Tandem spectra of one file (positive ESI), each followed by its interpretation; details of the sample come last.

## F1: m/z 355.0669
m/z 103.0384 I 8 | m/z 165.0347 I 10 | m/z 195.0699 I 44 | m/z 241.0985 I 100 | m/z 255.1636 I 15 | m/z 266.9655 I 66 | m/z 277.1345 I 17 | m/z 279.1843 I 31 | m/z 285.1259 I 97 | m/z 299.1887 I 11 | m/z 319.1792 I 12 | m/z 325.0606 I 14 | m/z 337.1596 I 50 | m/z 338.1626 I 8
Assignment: Reads as siloxane background ion. A better scan would help confirm this. RT = 5.7 min

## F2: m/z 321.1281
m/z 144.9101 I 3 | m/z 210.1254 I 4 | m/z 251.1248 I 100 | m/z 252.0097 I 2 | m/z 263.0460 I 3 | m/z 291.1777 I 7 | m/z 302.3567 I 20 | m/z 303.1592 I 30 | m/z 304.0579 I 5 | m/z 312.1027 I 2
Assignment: Best ion formula, uncertain: C15H22NaO6+. A better scan would help confirm this. RT = 5.1 min.
Assigned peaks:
- 251.1248: C14H19O4+ (loss of CH3NaO2)

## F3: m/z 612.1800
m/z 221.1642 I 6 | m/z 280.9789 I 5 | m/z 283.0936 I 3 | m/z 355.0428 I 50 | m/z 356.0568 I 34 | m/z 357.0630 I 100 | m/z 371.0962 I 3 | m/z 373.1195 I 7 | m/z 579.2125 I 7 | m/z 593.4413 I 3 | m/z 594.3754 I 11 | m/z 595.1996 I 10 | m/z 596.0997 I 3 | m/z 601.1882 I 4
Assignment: Reads as siloxane background ion. A better scan would help confirm this. RT = 4.8 min

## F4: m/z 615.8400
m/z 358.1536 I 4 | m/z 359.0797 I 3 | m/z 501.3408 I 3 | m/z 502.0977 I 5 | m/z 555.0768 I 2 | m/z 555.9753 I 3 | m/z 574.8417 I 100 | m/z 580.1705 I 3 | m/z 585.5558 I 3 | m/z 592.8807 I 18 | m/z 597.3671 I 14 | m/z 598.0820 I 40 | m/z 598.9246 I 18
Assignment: Reads as inorganic or metal-containing ion. A better scan would help confirm this. RT = 6.0 min

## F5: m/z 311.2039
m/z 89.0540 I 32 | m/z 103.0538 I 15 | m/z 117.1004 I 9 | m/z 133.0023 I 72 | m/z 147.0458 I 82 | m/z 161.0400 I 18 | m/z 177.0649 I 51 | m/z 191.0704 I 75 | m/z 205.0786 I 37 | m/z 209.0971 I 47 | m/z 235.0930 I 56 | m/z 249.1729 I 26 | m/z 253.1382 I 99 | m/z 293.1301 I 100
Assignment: Best ion formula, uncertain: C14H31O7+. A better scan would help confirm this. Much of the strong signal is not assigned to this ion. RT = 4.5 min

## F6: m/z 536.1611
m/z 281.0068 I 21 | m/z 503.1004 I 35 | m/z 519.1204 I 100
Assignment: Reads as siloxane background ion. A better scan would help confirm this. RT = 4.4 min

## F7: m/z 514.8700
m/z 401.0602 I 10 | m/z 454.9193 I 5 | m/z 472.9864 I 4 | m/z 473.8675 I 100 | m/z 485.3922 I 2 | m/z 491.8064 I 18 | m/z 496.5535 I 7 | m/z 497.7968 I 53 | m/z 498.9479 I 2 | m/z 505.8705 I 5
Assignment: Reads as inorganic or metal-containing ion. A better scan would help confirm this. RT = 5.8 min

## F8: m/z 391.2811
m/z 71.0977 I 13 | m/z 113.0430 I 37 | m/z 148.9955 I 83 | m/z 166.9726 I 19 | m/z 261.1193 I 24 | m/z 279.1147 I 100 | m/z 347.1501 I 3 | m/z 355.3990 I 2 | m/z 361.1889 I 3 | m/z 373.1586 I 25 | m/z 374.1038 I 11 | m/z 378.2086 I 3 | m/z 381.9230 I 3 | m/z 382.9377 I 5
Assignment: Best ion formula, uncertain: C24H39O4+. A better scan would help confirm this. Much of the strong signal is not assigned to this ion. RT = 4.3 min

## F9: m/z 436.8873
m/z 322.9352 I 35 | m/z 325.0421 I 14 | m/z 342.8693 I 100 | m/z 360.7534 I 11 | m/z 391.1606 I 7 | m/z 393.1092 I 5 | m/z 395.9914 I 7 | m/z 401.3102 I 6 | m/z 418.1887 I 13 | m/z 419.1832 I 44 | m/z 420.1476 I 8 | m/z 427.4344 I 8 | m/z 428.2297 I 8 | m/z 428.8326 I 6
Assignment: Reads as inorganic or metal-containing ion. A better scan would help confirm this. RT = 6.4 min

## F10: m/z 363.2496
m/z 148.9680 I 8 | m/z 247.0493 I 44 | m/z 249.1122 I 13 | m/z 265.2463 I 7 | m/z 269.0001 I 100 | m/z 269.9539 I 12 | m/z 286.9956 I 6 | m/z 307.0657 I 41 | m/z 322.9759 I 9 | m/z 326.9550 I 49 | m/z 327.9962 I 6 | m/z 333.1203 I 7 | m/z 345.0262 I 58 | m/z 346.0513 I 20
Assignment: Best ion formula, uncertain: C22H35O4+. Much of the strong signal is not assigned to this ion. RT = 5.2 min

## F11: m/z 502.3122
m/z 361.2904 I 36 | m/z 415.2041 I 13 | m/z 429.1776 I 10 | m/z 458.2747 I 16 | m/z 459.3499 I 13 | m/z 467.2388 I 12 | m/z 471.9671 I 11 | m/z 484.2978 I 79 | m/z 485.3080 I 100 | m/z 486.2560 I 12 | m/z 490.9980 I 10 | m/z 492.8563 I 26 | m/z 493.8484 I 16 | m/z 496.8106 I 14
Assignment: Best ion formula, uncertain: C29H44NO6+. A better scan would help confirm this. RT = 4.6 min

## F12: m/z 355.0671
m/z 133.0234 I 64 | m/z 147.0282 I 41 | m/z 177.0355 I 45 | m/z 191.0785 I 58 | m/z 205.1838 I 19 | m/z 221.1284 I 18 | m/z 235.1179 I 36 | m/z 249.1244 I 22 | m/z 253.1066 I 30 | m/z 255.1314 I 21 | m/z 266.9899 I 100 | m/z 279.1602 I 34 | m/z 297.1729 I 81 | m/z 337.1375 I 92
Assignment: Reads as siloxane background ion. A better scan would help confirm this. RT = 4.3 min

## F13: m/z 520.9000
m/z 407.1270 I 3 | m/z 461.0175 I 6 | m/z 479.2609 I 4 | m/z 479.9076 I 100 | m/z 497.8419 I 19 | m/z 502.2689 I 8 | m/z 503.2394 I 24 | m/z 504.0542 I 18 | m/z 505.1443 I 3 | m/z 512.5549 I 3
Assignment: Reads as inorganic or metal-containing ion. A better scan would help confirm this. RT = 5.9 min

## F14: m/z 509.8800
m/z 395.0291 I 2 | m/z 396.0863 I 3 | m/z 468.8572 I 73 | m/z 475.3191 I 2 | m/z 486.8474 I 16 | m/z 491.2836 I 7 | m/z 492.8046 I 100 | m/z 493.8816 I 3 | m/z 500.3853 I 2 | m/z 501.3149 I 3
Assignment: Reads as inorganic or metal-containing ion. RT = 5.6 min

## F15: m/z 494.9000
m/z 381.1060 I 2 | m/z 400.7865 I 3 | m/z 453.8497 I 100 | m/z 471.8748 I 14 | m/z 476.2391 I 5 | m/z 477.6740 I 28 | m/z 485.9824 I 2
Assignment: Reads as inorganic or metal-containing ion. RT = 6.4 min

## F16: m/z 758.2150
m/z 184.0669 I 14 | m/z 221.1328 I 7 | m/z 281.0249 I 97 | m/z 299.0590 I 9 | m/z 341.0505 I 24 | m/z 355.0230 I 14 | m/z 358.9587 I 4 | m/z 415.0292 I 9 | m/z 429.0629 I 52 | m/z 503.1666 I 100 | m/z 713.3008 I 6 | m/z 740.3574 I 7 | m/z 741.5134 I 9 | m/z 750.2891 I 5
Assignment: Reads as siloxane background ion. A better scan would help confirm this. RT = 4.9 min

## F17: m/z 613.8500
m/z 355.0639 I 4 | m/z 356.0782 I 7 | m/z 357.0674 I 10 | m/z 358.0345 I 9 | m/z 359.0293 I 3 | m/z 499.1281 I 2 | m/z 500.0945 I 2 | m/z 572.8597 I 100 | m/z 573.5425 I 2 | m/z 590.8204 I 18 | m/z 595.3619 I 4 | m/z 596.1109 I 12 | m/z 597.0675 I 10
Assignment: Reads as inorganic or metal-containing ion. A better scan would help confirm this. RT = 5.5 min

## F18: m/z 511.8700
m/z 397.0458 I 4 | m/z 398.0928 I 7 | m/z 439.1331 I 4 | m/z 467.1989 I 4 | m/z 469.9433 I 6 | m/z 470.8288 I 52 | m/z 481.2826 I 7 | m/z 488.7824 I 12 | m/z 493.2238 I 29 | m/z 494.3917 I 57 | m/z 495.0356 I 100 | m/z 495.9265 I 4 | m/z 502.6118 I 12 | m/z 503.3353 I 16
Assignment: Reads as inorganic or metal-containing ion. A better scan would help confirm this. RT = 6.2 min

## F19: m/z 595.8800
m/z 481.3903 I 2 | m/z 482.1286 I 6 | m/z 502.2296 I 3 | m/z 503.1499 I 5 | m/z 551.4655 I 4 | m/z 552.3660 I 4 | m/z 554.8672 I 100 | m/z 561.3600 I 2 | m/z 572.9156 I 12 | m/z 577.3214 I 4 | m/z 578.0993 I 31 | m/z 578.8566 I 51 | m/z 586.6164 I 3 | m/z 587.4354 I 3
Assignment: Reads as inorganic or metal-containing ion. A better scan would help confirm this. RT = 5.8 min

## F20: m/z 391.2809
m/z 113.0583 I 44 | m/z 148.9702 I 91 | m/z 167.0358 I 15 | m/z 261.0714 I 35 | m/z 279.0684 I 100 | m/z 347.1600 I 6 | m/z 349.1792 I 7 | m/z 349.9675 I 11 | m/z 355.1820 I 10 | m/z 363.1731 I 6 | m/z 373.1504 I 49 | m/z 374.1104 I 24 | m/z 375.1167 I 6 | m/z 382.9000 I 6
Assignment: Best ion formula, uncertain: C24H39O4+. Much of the strong signal is not assigned to this ion. RT = 5.7 min

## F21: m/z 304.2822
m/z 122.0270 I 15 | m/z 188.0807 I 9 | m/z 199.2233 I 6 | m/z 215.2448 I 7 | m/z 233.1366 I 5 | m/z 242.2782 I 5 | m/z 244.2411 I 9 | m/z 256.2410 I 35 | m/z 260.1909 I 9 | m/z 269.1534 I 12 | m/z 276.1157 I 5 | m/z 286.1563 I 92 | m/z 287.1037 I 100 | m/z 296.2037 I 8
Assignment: Ion formula C17H38NO3+; adduct and structure open. A better scan would help confirm this. Much of the strong signal is not assigned to this ion. RT = 4.7 min

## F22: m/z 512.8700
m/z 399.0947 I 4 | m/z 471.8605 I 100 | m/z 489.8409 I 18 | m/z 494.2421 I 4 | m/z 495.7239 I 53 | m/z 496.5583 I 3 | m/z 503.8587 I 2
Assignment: Reads as inorganic or metal-containing ion. RT = 5.5 min

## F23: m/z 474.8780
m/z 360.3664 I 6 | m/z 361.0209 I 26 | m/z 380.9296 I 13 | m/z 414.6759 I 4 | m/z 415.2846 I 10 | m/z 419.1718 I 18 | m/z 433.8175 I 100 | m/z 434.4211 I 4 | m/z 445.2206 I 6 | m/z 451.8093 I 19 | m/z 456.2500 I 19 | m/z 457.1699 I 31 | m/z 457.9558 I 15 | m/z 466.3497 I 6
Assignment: Reads as inorganic or metal-containing ion. A better scan would help confirm this. RT = 6.0 min

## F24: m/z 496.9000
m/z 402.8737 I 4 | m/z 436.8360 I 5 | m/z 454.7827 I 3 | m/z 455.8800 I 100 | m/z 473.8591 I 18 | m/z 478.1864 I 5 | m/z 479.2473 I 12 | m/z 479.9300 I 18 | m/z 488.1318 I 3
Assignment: Reads as inorganic or metal-containing ion. A better scan would help confirm this. RT = 5.6 min

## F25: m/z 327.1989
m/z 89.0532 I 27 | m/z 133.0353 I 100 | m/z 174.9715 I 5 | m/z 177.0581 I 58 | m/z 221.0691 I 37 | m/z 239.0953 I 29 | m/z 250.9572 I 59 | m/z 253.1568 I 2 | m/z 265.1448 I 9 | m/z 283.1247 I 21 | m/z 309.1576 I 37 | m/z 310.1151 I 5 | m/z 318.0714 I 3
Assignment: Ion formula C14H31O8+; adduct and structure open. A better scan would help confirm this. Much of the strong signal is not assigned to this ion. RT = 4.3 min

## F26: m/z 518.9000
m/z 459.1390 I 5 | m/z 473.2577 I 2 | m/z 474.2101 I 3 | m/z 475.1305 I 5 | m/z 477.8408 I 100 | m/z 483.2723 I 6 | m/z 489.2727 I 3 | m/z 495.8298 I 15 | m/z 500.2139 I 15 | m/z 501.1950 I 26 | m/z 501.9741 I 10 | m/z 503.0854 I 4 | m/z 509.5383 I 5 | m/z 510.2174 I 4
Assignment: Reads as inorganic or metal-containing ion. A better scan would help confirm this. RT = 6.5 min

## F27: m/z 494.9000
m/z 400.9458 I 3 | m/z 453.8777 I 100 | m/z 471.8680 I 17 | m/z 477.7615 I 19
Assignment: Reads as inorganic or metal-containing ion. A better scan would help confirm this. RT = 5.4 min

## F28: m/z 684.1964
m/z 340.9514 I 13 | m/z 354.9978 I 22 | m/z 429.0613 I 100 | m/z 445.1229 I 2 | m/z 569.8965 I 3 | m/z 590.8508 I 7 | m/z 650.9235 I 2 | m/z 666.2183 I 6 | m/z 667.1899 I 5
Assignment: Reads as siloxane background ion. A better scan would help confirm this. RT = 5.9 min

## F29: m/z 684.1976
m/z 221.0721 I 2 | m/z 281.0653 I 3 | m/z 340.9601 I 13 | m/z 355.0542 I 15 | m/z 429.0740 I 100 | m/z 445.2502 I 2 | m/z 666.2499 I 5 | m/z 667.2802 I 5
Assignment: Reads as siloxane background ion. A better scan would help confirm this. RT = 4.6 min

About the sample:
Species: Homo sapiens
Acquired on: LTQ Orbitrap Velos
Preparation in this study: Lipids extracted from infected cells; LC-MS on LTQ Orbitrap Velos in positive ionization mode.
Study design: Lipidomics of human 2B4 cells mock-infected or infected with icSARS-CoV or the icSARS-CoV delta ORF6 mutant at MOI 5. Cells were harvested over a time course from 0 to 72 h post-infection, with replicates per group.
Dose: MOI 5
Material: cells
Time: 24 h post-infection
Strain: 2B4
Treatment: icSARS-CoV infection
Method: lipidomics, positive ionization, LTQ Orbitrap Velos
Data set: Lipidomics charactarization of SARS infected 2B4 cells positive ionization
